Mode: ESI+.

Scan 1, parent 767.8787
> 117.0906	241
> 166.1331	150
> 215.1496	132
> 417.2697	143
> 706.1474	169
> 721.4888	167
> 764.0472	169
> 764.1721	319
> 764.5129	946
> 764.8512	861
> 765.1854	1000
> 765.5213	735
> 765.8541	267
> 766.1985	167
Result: Small ions: 166.1331 C9H16N3+, 117.0906 C6H13O2+. No confident formula. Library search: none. Retention time: 10.0 min.

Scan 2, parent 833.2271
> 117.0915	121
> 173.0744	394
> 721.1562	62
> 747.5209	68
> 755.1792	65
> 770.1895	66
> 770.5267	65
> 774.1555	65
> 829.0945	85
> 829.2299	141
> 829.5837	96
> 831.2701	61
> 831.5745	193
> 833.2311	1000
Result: Losses from the precursor: C6H6 to 755.1792. Small ions: 117.0915 C6H13O2+. No confident formula. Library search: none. Retention time: 10.0 min.

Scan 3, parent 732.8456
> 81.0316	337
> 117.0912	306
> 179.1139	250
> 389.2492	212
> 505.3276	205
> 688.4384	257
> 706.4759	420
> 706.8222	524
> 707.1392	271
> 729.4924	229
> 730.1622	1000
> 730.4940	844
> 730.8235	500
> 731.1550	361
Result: Small ions: 117.0912 C6H13O2+. No confident formula. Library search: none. Retention time: 10.0 min.

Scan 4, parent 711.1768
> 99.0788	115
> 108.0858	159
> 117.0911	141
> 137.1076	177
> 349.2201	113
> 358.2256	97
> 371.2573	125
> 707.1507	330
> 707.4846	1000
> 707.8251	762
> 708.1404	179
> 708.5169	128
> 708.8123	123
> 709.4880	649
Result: Small ions: 137.1076 C8H13N2+, 117.0911 C6H13O2+. No confident formula. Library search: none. Retention time: 10.2 min.

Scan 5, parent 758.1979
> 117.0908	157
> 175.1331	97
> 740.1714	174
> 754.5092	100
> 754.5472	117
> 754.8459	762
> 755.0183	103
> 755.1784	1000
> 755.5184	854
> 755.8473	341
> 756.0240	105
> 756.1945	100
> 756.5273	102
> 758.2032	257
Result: Small ions: 117.0908 C6H13O2+. No confident formula. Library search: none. Retention time: 10.3 min.
